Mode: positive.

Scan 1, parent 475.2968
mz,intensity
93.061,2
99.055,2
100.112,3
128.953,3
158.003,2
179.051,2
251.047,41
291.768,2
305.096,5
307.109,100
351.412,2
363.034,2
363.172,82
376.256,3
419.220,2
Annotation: Ion C28H44O4P+, likely [M+H]+ of C28H43O4P; structure open. Class: Organic phosphoric acids and derivatives. Retention time: 885 s.
Chance of each structure for C28H43O4P [M+H]+: 0.30 bis(2,4-ditert-butylphenyl) hydrogen phosphate, CC(C)(C)c1ccc(OP(=O)(O)Oc2ccc(C(C)(C)C)cc2C(C)(C)C)c(C(C)(C)C)c1 | 0.07 bis(2,6-ditert-butylphenyl) hydrogen phosphate, CC(C)(C)c1cccc(C(C)(C)C)c1OP(=O)(O)Oc1c(C(C)(C)C)cccc1C(C)(C)C | 0.04 CC(C)(C)CC(C)(C)c1ccc(OP(=O)(O)Oc2ccc(C(C)(C)CC(C)(C)C)cc2)cc1 | 0.03 bis(3,5-ditert-butylphenyl) hydrogen phosphate, CC(C)(C)c1cc(OP(=O)(O)Oc2cc(C(C)(C)C)cc(C(C)(C)C)c2)cc(C(C)(C)C)c1 | 0.56 none of these
Peaks: m/z 251.047 C12H12O4P+ | m/z 307.109 C16H20O4P+ | m/z 363.172 C20H28O4P+

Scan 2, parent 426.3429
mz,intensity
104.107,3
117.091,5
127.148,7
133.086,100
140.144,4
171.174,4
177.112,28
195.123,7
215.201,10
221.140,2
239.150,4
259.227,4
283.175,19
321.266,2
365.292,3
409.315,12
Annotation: [M+NH4]+ of C21H44O7; best candidate, uncertain: CCCCCCCCCOCCOCCOCCOCCOCCOCCO. Retention time: 688 s.
Chance of each structure for C21H44O7 [M+NH4]+: 0.53 CCCCCCCCCOCCOCCOCCOCCOCCOCCO | 0.03 CC(C)CCCCCCOCCOCCOCCOCCOCCOCCO (in silico) | 0.44 none of these
Peaks: m/z 117.091 C6H13O2+ | m/z 127.148 C9H19+ | m/z 133.086 C6H13O3+ | m/z 171.174 C11H23O+ | m/z 177.112 C8H17O4+ | m/z 195.123 C8H19O5+ | m/z 215.201 C13H27O2+ | m/z 283.175 C12H27O7+ | m/z 409.315 C21H45O7+ (NH3 lost)

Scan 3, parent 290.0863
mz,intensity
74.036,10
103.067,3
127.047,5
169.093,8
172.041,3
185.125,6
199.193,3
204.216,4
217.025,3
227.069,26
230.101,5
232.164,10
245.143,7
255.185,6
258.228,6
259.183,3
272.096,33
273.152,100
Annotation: Ion formula probably C10H13N5NaO4+. Another ion of the same compound would help confirm this. Some main peaks are unassigned, so the spectrum may be mixed. Retention time: 230 s.

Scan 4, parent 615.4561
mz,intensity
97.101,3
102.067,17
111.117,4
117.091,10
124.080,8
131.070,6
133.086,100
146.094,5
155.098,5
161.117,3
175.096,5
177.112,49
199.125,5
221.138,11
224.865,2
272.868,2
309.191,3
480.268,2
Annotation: Low-mass fragments fit 133.086 C6H13O3+, 131.070 C6H11O3+, 117.091 C6H13O2+. Retention time: 1648 s.

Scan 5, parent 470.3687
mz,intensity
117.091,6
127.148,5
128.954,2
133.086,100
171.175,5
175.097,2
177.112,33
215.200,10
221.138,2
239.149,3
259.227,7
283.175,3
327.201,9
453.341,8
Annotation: [M+NH4]+ of C23H48O8; best candidate, uncertain: CCCCCCCCCOCCOCCOCCOCCOCCOCCOCCO. Class: Organooxygen compounds. Retention time: 679 s.
Chance of each structure for C23H48O8 [M+NH4]+: 0.54 CCCCCCCCCOCCOCCOCCOCCOCCOCCOCCO | 0.46 none of these
Peaks: m/z 117.091 C6H13O2+ | m/z 127.148 C9H19+ | m/z 133.086 C6H13O3+ | m/z 171.175 C11H23O+ | m/z 177.112 C8H17O4+ | m/z 215.200 C13H27O2+ | m/z 327.201 C14H31O8+ | m/z 453.341 C23H49O8+ (NH3 lost)

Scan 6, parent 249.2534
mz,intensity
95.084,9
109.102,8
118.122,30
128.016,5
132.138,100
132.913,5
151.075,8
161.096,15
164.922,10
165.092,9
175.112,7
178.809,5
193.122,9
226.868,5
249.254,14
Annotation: Low-mass fragments fit 132.138 C7H18NO+, 118.122 C6H16NO+. Retention time: 1501 s.

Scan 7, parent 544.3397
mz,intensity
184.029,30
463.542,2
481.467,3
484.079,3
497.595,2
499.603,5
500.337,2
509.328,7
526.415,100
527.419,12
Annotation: Composition C28H51NO7P+; not identified further. A better scan would help confirm this. Some main peaks are unassigned, so the spectrum may be mixed. Retention time: 1006 s.

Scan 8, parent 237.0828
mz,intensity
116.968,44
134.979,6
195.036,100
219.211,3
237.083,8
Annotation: Probably not a sample metabolite as such: calcium adduct ion, CaC8H21O3S+. Retention time: 1095 s.

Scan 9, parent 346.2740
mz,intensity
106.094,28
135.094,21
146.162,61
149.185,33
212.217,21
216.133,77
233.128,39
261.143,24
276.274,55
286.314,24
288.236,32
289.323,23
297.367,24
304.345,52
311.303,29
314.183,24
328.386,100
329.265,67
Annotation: Ion formula probably C22H36NO2+. Some main peaks are unassigned, so the spectrum may be mixed. Retention time: 1284 s.

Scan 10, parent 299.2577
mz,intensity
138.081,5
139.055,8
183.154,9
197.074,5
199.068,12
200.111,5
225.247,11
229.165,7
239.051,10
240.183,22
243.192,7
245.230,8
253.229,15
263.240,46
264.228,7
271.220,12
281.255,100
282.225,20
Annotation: Ion formula probably C18H35O3+. Another ion of the same compound would help confirm this. Some main peaks are unassigned, so the spectrum may be mixed. Retention time: 1059 s.

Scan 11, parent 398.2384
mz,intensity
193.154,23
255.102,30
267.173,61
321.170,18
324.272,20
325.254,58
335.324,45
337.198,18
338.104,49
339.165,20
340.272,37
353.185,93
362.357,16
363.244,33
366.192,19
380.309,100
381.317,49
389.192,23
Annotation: Ion formula probably C17H36NO9+. Another ion of the same compound would help confirm this. Some main peaks are unassigned, so the spectrum may be mixed. Retention time: 195 s.

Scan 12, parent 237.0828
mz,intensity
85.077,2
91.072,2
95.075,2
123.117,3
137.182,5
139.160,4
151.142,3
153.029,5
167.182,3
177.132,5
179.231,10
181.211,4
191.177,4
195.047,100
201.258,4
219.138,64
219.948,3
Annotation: Probably not a sample metabolite as such: calcium adduct ion, CaC8H21O3S+. A better scan would help confirm this. Retention time: 1033 s.

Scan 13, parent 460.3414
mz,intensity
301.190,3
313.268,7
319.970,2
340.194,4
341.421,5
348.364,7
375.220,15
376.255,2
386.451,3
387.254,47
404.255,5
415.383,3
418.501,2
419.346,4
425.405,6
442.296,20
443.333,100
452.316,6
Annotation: Ion formula probably C28H46NO4+. Some main peaks are unassigned, so the spectrum may be mixed. Retention time: 1481 s.

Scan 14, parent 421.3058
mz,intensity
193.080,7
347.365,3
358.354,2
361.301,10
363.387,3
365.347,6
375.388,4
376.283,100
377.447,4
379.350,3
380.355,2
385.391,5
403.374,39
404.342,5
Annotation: Ion formula probably C24H41N2O4+. Retention time: 1592 s.
Peaks: m/z 376.283 C23H38NO3+ (CH3NO lost)

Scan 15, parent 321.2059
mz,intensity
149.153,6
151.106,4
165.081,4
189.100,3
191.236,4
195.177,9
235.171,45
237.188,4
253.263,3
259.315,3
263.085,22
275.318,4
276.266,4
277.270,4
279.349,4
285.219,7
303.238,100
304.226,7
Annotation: Composition C19H29O4+; not identified further. A better scan would help confirm this. Some main peaks are unassigned, so the spectrum may be mixed. Retention time: 671 s.

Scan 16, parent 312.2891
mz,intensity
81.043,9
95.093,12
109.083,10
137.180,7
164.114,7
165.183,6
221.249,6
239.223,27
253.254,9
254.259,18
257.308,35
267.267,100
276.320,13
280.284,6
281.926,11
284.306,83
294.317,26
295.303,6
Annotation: Ion formula probably C19H38NO2+. Some main peaks are unassigned, so the spectrum may be mixed. Retention time: 1493 s.

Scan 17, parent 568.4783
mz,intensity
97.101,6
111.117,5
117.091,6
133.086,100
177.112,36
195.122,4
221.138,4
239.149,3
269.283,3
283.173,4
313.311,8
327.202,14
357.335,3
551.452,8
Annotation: Tentatively CCCCCCCCCCCCCCCCOCCOCCOCCOCCOCCOCCOCCO or a related isomer (C30H62O8, [M+NH4]+). Class: Organooxygen compounds. Retention time: 1662 s.
Chance of each structure for C30H62O8 [M+NH4]+: 0.64 CCCCCCCCCCCCCCCCOCCOCCOCCOCCOCCOCCOCCO | 0.36 none of these
Peaks: m/z 97.101 C7H13+ | m/z 111.117 C8H15+ | m/z 117.091 C6H13O2+ | m/z 327.202 C14H31O8+ | m/z 551.452 C30H63O8+ (NH3 lost)

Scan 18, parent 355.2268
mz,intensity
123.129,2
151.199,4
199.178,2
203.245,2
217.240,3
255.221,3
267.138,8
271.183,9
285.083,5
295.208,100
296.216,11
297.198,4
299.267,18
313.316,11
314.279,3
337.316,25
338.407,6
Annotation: Ion formula probably C23H31O3+. Retention time: 1534 s.

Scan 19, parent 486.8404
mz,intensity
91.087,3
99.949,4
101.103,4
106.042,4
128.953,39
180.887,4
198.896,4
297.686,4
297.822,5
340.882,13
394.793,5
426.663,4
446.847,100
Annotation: Likely inorganic or metal-containing ion. Retention time: 207 s.

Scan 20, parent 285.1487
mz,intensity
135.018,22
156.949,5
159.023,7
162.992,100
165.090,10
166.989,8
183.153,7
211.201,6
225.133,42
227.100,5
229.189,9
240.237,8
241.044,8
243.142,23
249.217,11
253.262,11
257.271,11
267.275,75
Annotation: Composition C18H21O3+; not identified further. A better scan would help confirm this. Some main peaks are unassigned, so the spectrum may be mixed. Retention time: 609 s.

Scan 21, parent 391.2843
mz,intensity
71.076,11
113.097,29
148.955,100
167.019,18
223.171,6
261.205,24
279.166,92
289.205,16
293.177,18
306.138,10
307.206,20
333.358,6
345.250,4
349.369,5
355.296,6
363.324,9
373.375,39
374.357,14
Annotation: Ion formula probably C24H39O4+. Some main peaks are unassigned, so the spectrum may be mixed. Retention time: 899 s.

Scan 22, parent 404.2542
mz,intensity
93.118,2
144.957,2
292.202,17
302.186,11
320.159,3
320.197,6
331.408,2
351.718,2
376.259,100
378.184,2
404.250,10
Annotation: Ion formula probably C22H34N3O4+. Retention time: 582 s.
Peaks: m/z 292.202 C16H26N3O2+ | m/z 302.186 C17H24N3O2+ | m/z 320.197 C17H26N3O3+ (C5H8O lost) | m/z 376.259 C21H34N3O3+ (CO lost) | m/z 404.250 C22H34N3O4+ precursor

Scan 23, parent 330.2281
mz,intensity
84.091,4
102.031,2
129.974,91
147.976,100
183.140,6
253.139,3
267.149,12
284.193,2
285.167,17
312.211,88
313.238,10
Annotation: Composition C17H32NO5+; not identified further. A better scan would help confirm this. Some main peaks are unassigned, so the spectrum may be mixed. Retention time: 167 s.

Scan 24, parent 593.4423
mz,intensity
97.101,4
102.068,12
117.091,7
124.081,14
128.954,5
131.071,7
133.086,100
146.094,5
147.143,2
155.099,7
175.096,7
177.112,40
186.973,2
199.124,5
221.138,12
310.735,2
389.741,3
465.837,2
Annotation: Low-mass fragments fit 133.086 C6H13O3+, 117.091 C6H13O2+. Retention time: 1666 s.

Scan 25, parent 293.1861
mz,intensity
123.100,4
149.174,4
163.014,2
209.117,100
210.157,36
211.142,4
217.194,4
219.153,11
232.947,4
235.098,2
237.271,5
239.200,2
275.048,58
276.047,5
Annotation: Ion formula probably C16H25N2O3+. Retention time: 492 s.

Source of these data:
Species: Homo sapiens
Acquired on: LTQ Orbitrap Velos
Preparation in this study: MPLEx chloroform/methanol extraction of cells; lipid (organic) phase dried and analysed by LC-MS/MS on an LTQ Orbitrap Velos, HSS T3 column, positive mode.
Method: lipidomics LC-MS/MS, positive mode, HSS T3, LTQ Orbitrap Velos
Time: 0 h
Treatment: mock infection (no virus)
Material: primary lung fibroblasts
Dataset: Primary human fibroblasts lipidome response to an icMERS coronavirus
